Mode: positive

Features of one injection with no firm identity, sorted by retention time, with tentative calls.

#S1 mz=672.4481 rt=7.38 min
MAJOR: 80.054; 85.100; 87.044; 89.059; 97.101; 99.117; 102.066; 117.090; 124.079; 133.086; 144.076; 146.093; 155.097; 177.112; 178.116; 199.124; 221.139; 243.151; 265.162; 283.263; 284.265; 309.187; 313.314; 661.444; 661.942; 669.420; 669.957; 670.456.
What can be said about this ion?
By mass alone: 99.117 C7H15+, 97.101 C7H13+, 89.059 C4H9O2+, 87.044 C4H7O2+. Possible markers: 89.059 (polyethylene glycol unit).

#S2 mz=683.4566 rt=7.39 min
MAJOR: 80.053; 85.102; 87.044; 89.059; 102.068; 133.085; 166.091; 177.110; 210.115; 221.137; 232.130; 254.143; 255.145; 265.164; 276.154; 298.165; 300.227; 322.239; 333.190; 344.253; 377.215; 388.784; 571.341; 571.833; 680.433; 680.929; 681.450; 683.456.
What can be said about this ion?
By mass alone: 133.085 C6H13O3+, 89.059 C4H9O2+, 87.044 C4H7O2+. Possible markers: 133.085 (polyethylene glycol unit), 89.059 (polyethylene glycol unit).

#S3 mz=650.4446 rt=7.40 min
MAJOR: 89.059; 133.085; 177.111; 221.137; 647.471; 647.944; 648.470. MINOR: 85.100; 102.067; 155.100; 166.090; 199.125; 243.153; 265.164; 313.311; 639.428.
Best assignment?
By mass alone: 89.059 C4H9O2+, 85.100 C6H13+. Possible markers: 89.059 (polyethylene glycol unit).

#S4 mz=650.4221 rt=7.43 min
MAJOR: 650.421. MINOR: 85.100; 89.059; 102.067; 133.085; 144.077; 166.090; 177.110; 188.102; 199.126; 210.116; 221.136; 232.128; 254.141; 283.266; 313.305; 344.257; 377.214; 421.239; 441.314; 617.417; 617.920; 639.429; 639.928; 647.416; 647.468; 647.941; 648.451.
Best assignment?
By mass alone: 89.059 C4H9O2+, 85.100 C6H13+. Possible markers: 89.059 (polyethylene glycol unit).

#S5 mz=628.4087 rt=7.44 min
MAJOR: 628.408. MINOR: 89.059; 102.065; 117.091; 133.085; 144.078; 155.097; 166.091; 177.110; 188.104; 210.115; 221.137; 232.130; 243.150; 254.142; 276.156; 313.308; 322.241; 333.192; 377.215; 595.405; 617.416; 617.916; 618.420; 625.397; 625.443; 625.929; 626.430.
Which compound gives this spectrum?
Tentative composition C30H62NO10S+. This scan alone may not settle the call.

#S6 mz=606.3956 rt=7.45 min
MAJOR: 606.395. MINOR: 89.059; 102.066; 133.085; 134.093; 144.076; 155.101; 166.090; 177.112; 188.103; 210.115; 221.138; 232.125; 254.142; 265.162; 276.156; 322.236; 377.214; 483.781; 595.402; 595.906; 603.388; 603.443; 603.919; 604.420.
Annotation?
By mass alone: 144.076 C5H10N3O2+, 133.085 C6H13O3+, 89.059 C4H9O2+. Possible markers: 133.085 (polyethylene glycol unit), 89.059 (polyethylene glycol unit).

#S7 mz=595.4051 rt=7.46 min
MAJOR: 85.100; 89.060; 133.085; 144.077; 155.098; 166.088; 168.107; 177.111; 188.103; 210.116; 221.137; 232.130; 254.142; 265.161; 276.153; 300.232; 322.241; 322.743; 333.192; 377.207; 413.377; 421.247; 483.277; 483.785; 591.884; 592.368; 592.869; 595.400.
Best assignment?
By mass alone: 133.085 C6H13O3+, 89.060 C4H9O2+, 85.100 C6H13+. Possible markers: 133.085 (polyethylene glycol unit), 89.060 (polyethylene glycol unit).

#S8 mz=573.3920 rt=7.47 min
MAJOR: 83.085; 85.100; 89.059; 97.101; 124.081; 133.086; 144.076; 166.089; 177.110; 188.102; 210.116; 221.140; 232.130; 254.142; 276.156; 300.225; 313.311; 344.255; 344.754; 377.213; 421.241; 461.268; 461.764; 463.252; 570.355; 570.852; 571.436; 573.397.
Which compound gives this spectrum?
By mass alone: 133.086 C6H13O3+, 97.101 C7H13+, 89.059 C4H9O2+, 85.100 C6H13+, 83.085 C6H11+. Possible markers: 133.086 (polyethylene glycol unit), 89.059 (polyethylene glycol unit).

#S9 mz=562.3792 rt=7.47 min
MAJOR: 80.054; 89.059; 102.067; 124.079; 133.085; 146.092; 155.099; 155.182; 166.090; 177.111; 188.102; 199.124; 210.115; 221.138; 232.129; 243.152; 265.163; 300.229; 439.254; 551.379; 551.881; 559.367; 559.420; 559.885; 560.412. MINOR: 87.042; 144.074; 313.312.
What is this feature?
By mass alone: 133.085 C6H13O3+, 89.059 C4H9O2+. Possible markers: 133.085 (polyethylene glycol unit), 89.059 (polyethylene glycol unit).

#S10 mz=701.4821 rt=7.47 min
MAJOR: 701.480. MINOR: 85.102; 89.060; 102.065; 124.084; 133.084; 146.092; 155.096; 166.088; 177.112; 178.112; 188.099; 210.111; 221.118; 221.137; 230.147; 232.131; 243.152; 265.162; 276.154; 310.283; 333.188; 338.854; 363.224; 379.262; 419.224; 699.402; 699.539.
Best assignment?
Tentative composition C36H70NaO11+. This scan alone may not settle the call.

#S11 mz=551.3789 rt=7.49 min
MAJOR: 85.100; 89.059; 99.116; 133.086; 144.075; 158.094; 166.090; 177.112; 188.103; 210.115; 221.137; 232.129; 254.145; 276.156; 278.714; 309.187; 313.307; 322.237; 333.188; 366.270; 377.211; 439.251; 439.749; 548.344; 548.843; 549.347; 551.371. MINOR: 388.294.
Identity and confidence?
By mass alone: 99.116 C7H15+, 89.059 C4H9O2+, 85.100 C6H13+. Possible markers: 89.059 (polyethylene glycol unit).

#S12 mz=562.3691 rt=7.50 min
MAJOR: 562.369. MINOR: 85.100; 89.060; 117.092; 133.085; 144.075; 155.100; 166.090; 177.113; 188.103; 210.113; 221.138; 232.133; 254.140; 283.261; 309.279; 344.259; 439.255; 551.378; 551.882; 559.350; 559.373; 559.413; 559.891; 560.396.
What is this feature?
By mass alone: 144.075 C5H10N3O2+, 89.060 C4H9O2+, 85.100 C6H13+. Possible markers: 89.060 (polyethylene glycol unit).

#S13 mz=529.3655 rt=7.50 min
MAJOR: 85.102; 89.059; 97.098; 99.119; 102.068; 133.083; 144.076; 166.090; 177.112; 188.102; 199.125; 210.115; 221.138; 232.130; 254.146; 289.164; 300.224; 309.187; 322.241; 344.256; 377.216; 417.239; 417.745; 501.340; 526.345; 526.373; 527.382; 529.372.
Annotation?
By mass alone: 144.076 C5H10N3O2+, 89.059 C4H9O2+. Possible markers: 89.059 (polyethylene glycol unit).

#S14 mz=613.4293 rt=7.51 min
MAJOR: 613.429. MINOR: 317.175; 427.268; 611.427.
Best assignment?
Tentative composition C32H62NaO9+. This scan alone may not settle the call.

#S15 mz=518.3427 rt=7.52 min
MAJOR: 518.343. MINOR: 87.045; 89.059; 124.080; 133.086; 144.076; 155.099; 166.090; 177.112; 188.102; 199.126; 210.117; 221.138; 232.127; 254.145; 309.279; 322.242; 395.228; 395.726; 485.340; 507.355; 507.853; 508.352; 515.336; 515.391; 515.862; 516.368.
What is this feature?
By mass alone: 144.076 C5H10N3O2+, 89.059 C4H9O2+. Possible markers: 89.059 (polyethylene glycol unit).

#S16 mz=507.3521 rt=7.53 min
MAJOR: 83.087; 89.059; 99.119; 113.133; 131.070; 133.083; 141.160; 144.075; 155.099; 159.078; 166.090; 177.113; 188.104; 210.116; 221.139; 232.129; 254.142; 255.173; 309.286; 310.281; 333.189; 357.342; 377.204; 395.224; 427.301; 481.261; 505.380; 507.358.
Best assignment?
By mass alone: 144.075 C5H10N3O2+, 131.070 C6H11O3+, 89.059 C4H9O2+. Possible markers: 89.059 (polyethylene glycol unit).

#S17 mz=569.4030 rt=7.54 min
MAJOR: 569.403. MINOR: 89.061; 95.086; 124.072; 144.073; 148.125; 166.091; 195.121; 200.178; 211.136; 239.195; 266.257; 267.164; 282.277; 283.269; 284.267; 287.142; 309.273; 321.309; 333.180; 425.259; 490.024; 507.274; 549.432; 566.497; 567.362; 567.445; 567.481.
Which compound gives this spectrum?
Tentative composition C30H58NaO8+. This scan alone may not settle the call.

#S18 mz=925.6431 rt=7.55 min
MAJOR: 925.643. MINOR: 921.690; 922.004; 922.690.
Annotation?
Tentative composition C46H94NaO16+. Another ion of the same compound would help confirm this.

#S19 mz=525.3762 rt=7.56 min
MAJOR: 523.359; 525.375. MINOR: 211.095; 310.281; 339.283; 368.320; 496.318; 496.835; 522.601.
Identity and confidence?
Tentative composition C28H54NaO7+. This scan alone may not settle the call.
